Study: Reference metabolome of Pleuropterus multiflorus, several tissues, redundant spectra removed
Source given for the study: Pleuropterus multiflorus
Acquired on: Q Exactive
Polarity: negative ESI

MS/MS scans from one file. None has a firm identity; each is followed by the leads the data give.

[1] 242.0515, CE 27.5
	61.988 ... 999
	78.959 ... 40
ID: Best ion formula, uncertain: C6H12NO9-.

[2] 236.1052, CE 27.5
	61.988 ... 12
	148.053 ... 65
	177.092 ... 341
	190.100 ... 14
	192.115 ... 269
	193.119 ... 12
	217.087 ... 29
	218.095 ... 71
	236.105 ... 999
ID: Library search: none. Formula: undetermined. Losses from the precursor: H2O to 218.095, CO2 to 192.115.

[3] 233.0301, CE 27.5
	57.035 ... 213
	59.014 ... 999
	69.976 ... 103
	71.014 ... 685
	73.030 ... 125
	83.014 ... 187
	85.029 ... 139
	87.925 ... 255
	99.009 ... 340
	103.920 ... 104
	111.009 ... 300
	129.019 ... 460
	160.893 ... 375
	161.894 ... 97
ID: Ion C8H9O8-, likely [M-H]- of C8H10O8; structure open.

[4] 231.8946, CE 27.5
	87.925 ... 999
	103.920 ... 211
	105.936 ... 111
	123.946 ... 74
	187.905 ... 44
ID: Reads as inorganic or metal-containing ion.

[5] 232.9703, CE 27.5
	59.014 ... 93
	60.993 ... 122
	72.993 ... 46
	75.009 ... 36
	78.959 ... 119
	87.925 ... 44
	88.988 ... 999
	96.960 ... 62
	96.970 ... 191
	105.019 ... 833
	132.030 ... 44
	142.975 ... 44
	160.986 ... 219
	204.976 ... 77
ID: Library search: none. Ranked ion formulas (unconfirmed): C6H5N2O4S2-, score 0.46.

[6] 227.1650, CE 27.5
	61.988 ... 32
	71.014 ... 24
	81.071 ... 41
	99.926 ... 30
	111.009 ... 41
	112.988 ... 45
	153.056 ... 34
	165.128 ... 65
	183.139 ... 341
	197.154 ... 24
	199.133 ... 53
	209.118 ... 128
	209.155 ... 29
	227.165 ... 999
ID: Ion C13H23O3-, likely [M-H]- of C13H24O3; structure open.

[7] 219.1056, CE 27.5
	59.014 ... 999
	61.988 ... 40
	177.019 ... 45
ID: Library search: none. Ranked ion formulas (unconfirmed): C10H19O3S-, score 0.32. Small ions: 59.014 C2H3O2-.

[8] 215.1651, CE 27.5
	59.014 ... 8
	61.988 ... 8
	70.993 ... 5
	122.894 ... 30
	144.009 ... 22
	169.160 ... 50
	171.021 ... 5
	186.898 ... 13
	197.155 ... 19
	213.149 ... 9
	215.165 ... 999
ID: The ion is C12H23O3-.

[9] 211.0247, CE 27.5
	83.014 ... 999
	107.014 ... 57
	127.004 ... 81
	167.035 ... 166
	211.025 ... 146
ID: [M-H]- of C9H8O6; best candidate, uncertain: 3,5-diacetyl-4,6-dihydroxypyran-2-one, CC(=O)c1c(O)oc(=O)c(C(C)=O)c1O. Class: Organooxygen compounds.
Candidates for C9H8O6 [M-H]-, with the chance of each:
3,5-diacetyl-4,6-dihydroxypyran-2-one, CC(=O)c1c(O)oc(=O)c(C(C)=O)c1O, p=0.63
5-acetyl-2-methyl-4,6-dioxopyran-3-carboxylic acid, CC(=O)C1C(=O)OC(C)=C(C(=O)O)C1=O, p=0.04
COC(=O)C1=C(O)C(=O)OC1=CC(C)=O, p=0.04
other, p=0.29

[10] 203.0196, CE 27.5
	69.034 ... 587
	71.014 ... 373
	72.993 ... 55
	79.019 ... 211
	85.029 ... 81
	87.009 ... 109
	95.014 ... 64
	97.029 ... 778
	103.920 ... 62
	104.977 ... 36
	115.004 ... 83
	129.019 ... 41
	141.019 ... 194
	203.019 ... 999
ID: [M-H]- of C7H8O7; best candidate, uncertain: Daucic acid, O=C(O)C1=CC(O)C(O)C(C(=O)O)O1.
Candidates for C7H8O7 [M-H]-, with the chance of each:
Daucic acid, O=C(O)C1=CC(O)C(O)C(C(=O)O)O1, p=0.62
O=C(O)CC(O)C1OC(=O)C(O)=C1O, p=0.04
other, p=0.34

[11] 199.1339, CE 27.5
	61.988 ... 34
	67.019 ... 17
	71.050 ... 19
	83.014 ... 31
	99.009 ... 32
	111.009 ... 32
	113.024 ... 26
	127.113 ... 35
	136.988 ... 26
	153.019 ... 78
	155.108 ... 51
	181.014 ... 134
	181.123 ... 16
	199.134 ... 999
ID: Fragments: 155.108 C9H15O2-, 127.113 C8H15O-, 113.024 C5H5O3-, 99.009 C4H3O3-, 83.014 C4H3O2-, 71.050 C4H7O-. The ion is C11H19O3-.

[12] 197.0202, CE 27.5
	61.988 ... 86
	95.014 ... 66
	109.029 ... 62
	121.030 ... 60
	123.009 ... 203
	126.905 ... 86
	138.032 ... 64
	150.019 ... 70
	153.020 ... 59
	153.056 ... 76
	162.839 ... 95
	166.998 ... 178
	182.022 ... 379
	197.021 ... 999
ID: The ion is C7H5N2O5-.

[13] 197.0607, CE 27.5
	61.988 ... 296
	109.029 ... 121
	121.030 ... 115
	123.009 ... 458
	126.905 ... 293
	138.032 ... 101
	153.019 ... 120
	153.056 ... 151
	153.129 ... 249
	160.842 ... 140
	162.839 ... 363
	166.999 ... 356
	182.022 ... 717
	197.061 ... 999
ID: Main product ions: 121.030 C7H5O2-, 109.029 C6H5O2-. Best ion formula, uncertain: C13H9O2-. Some main peaks are unassigned, so the spectrum may be mixed.

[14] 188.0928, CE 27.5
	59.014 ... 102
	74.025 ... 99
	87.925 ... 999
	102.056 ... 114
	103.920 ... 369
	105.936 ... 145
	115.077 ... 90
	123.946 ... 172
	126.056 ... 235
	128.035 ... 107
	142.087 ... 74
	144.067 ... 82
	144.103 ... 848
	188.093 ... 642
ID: Main product ions: 144.103 C7H14NO2-, 128.035 C5H6NO3-, 126.056 C6H8NO2-, 102.056 C4H8NO2-. The ion is C8H14NO4-.

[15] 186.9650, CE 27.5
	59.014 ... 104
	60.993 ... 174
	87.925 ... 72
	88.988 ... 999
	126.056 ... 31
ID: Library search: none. Formula: undetermined. Losses from the precursor: H3PO4 to 88.988.

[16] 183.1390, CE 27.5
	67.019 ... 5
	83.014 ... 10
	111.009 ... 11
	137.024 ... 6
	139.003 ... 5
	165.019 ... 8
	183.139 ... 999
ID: Fragments: 83.014 C4H3O2-, 67.019 C4H3O-. Ion C11H19O2-, likely [M-H]- of C11H20O2; structure open.

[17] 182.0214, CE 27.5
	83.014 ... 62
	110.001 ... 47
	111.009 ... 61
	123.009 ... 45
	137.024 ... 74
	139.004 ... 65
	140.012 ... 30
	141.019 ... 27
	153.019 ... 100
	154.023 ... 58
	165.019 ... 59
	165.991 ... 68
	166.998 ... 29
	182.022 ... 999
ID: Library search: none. Formula: undetermined. Losses from the precursor: C2H2O to 140.012. Small ions: 111.009 C5H3O3-, 83.014 C4H3O2-.

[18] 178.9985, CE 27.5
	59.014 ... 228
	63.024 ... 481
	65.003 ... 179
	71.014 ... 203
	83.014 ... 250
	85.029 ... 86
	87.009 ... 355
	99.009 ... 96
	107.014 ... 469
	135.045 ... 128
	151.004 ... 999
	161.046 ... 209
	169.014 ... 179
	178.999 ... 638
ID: Ion C8H3O5-, likely [M-H]- of C8H4O5; structure open.
Candidates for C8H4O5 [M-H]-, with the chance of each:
4,6-dihydroxy-1-benzofuran-2,3-dione, O=C1Oc2cc(O)cc(O)c2C1=O, p=0.44
5-hydroxy-1,4-benzodioxine-2,3-dione, O=c1oc2cccc(O)c2oc1=O, p=0.03
O=c1oc2ccc(O)cc2oc1=O (in silico), p=0.03
other, p=0.50

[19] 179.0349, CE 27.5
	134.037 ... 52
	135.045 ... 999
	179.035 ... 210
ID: [M-H]- of C9H8O4, probably Caffeic acid, O=C(O)C=Cc1ccc(O)c(O)c1. Class: Cinnamic acids and derivatives.
Candidates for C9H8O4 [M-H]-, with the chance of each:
Caffeic acid, O=C(O)C=Cc1ccc(O)c(O)c1, p=0.87
other, p=0.13

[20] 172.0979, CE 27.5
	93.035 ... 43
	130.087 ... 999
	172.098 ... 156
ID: Tentatively N-acetyl-l-leucine, CC(=O)NC(CC(C)C)C(=O)O or a related isomer (C8H15NO3, [M-H]-). Class: Carboxylic acids and derivatives.
Candidates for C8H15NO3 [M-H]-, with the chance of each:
N-acetyl-l-leucine, CC(=O)NC(CC(C)C)C(=O)O, p=0.52
N-Acetyl-allo-isoleucine, CCC(C)C(NC(C)=O)C(=O)O, p=0.19
other, p=0.29

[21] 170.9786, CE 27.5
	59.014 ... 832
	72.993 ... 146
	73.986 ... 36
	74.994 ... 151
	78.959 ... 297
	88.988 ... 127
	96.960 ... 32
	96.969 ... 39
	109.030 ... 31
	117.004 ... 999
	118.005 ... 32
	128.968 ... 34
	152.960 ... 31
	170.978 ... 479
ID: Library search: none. Formula: undetermined.

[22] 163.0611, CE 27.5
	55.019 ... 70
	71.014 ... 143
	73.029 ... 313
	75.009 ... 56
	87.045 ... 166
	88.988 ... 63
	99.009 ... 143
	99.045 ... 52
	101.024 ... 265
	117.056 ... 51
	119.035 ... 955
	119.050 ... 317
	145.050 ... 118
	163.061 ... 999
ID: Best ion formula, uncertain: C6H11O5-.

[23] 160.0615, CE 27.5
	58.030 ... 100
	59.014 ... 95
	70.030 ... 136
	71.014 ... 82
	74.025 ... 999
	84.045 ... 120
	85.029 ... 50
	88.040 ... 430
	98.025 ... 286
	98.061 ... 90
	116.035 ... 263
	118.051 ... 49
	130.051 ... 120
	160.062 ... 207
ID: Main product ions: 98.025 C4H4NO2-, 88.040 C3H6NO2-, 74.025 C2H4NO2-. Tentatively N-acetyl-threonine, CC(=O)NC(C(=O)O)C(C)O or a related isomer (C6H11NO4, [M-H]-). Class: Carboxylic acids and derivatives.
Candidates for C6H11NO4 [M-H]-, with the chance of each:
N-acetyl-threonine, CC(=O)NC(C(=O)O)C(C)O, p=0.46
other, p=0.54

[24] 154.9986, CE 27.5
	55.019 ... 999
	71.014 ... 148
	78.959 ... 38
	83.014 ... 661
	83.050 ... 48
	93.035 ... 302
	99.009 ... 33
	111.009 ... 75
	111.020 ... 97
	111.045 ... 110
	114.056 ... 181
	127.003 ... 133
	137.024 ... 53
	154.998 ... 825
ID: Best ion formula, uncertain: C6H3O5-. The call may need more than this one scan.

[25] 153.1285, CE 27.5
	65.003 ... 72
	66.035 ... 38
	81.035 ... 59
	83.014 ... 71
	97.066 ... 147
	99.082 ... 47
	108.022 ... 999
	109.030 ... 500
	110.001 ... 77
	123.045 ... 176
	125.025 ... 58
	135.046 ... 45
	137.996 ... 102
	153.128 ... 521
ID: Ion C10H17O-, likely [M-H]- of C10H18O; structure open. Some main peaks are unassigned, so the spectrum may be mixed.

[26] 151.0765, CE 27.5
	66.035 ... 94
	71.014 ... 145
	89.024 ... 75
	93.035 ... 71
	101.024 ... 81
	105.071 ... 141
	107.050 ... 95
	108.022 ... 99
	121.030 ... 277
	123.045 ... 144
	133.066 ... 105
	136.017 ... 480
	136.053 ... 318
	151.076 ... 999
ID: Best ion formula, uncertain: C9H11O2-. The call may need more than this one scan.

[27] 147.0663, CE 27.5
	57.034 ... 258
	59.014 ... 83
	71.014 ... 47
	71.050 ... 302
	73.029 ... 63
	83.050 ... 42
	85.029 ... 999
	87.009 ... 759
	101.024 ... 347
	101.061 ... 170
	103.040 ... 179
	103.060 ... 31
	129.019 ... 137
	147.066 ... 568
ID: Best ion formula, uncertain: C6H11O4-. The call may need more than this one scan.

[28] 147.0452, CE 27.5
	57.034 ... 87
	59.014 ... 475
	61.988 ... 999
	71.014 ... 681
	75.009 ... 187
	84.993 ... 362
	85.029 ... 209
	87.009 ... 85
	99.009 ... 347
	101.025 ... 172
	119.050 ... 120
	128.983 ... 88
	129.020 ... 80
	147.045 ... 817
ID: Fragments: 119.050 C8H7O-, 71.014 C3H3O2-, 59.014 C2H3O2-. The ion is C9H7O2-.

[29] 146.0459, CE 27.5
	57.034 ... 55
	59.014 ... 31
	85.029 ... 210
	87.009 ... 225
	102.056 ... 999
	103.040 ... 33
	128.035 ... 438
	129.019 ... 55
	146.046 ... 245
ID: [M-H]- of C5H9NO4, probably glutamic acid, NC(CCC(=O)O)C(=O)O. Class: Carboxylic acids and derivatives.
Candidates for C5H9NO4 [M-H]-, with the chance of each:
glutamic acid, NC(CCC(=O)O)C(=O)O, p=0.87
other, p=0.13
